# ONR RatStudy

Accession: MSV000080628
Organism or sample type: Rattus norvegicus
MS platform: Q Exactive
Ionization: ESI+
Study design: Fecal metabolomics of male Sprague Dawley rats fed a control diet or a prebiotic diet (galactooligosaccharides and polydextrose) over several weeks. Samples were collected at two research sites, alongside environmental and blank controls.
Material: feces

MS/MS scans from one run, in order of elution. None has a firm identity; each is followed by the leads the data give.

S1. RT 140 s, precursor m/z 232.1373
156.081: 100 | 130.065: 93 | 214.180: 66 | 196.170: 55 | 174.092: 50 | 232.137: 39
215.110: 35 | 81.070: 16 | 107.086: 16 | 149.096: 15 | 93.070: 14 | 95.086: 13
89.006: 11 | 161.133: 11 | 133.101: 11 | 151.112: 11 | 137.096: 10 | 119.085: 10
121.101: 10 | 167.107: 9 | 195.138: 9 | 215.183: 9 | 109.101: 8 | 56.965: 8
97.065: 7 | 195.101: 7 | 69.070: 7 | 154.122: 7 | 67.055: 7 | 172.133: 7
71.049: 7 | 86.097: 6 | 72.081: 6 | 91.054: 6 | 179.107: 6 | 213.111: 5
Best ion formula, uncertain: C11H22NO2S+. This spectrum alone may not be enough to confirm it. Some main peaks are unassigned, so the spectrum may be mixed.

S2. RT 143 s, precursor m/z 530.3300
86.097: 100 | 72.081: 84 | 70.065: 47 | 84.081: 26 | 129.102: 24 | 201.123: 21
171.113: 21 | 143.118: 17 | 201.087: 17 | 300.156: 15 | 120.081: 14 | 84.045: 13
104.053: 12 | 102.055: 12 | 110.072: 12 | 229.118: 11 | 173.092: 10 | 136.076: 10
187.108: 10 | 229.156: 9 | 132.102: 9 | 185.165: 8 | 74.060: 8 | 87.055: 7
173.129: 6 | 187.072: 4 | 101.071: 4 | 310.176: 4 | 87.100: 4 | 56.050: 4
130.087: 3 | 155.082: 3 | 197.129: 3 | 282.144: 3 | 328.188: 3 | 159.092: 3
By mass alone: 136.076 C8H10NO+, 132.102 C6H14NO2+, 120.081 C8H10N+, 102.055 C4H8NO2+, 87.055 C3H7N2O+, 86.097 C5H12N+, 84.081 C5H10N+, 84.045 C4H6NO+, 74.060 C3H8NO+, 72.081 C4H10N+, 70.065 C4H8N+.

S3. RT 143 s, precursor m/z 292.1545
239.107: 100 C16H15O2+ loss of 2 H2O + NH3 | 211.076: 30 C14H11O2+ loss of C2H11NO2 | 133.065: 25 C9H9O+ | 257.118: 19 C16H17O3+ loss of H2O + NH3 | 240.110: 18 | 86.097: 11
211.111: 9 C15H15O+ loss of CH7NO3 | 224.083: 8 | 107.049: 8 C7H7O+ | 221.097: 8 C16H13O+ loss of H9NO3 | 212.080: 6 | 193.102: 4 C15H13+ loss of CH9NO4
145.065: 4 C10H9O+ | 70.066: 4 | 258.121: 4 | 160.051: 4 | 131.049: 3 | 84.081: 3
129.102: 3 | 72.081: 3 | 134.068: 3 | 120.081: 2 | 109.101: 2 | 222.100: 2
Likely formula C16H18O4 ([M+NH4]+, ion C16H22NO4+).
Candidates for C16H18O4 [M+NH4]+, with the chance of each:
- OCCc1ccc(O)c(-c2cc(CCO)ccc2O)c1 33%
- other 67%

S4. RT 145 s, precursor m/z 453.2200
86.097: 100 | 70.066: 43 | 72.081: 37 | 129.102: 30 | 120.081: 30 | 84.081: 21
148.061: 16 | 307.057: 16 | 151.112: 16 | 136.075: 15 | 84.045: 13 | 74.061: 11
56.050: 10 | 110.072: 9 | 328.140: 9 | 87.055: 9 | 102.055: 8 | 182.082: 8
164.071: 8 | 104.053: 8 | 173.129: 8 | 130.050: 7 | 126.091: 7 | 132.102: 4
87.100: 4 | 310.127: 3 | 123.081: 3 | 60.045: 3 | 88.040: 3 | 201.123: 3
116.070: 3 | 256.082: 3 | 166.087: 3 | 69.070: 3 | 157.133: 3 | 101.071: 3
By mass alone: 151.112 C10H15O+, 130.050 C5H8NO3+, 120.081 C8H10N+, 102.055 C4H8NO2+, 87.055 C3H7N2O+, 86.097 C5H12N+, 84.081 C5H10N+, 84.045 C4H6NO+, 74.061 C3H8NO+, 72.081 C4H10N+, 70.066 C4H8N+, 56.050 C3H6N+.

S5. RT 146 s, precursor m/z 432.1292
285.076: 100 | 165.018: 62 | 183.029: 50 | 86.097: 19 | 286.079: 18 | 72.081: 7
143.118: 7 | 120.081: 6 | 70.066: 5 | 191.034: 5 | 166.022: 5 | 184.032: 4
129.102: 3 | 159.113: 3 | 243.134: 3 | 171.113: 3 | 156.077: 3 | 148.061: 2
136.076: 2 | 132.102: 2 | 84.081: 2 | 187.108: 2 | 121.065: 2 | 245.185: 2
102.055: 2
By mass alone: 120.081 C8H10N+, 86.097 C5H12N+, 72.081 C4H10N+.

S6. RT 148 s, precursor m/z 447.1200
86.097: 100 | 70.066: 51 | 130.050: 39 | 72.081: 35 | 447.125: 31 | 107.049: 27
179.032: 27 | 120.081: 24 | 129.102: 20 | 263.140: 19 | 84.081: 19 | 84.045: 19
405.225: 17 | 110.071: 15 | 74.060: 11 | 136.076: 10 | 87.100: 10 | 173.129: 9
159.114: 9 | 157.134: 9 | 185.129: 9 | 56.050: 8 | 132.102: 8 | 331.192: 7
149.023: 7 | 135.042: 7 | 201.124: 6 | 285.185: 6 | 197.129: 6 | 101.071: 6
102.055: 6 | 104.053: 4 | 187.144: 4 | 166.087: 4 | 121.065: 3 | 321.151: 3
By mass alone: 157.134 C8H17N2O+, 136.076 C8H10NO+, 130.050 C5H8NO3+, 120.081 C8H10N+, 110.071 C5H8N3+, 102.055 C4H8NO2+, 101.071 C4H9N2O+, 86.097 C5H12N+, 84.081 C5H10N+, 84.045 C4H6NO+, 74.060 C3H8NO+, 72.081 C4H10N+, 70.066 C4H8N+, 56.050 C3H6N+.

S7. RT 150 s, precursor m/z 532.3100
86.097: 100 C5H12N+ | 72.081: 61 C4H10N+ | 70.066: 56 C4H8N+ | 129.102: 42 C6H13N2O+ | 84.081: 33 C5H10N+ | 120.081: 27 C8H10N+
74.061: 21 C3H8NO+ | 110.071: 18 C5H8N3+ | 56.050: 15 C3H6N+ | 150.058: 14 | 156.076: 14 C6H10N3O2+ | 104.053: 14
136.076: 13 C8H10NO+ | 84.045: 10 C4H6NO+ | 185.129: 10 C9H17N2O2+ | 185.165: 9 C10H21N2O+ | 143.118: 9 C7H15N2O+ | 102.055: 8 C4H8NO2+
171.114: 8 | 87.055: 8 C3H7N2O+ | 173.130: 5 | 132.102: 5 C6H14NO2+ | 87.100: 4 | 130.086: 4 C6H12NO2+
55.055: 3 | 101.071: 3 | 88.039: 3 | 133.031: 3 | 183.113: 3 | 116.071: 3
187.144: 3 | 229.157: 3 | 69.070: 3 | 89.060: 3 | 469.058: 3 | 451.203: 3
Likely formula C25H43N5O6 ([M+Na]+, ion C25H43N5NaO6+).

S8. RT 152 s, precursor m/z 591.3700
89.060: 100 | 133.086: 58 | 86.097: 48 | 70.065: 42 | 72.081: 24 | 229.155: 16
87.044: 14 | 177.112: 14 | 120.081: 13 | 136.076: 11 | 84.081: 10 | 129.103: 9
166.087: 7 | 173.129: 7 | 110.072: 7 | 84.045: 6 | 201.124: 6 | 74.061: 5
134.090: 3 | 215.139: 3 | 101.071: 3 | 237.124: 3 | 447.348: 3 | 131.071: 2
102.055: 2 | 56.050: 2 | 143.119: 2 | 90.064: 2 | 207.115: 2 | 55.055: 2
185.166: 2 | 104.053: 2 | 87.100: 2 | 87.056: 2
By mass alone: 166.087 C9H12NO2+, 129.103 C6H13N2O+, 120.081 C8H10N+, 89.060 C4H9O2+, 87.044 C4H7O2+, 86.097 C5H12N+, 84.081 C5H10N+, 84.045 C4H6NO+, 74.061 C3H8NO+, 72.081 C4H10N+, 70.065 C4H8N+.
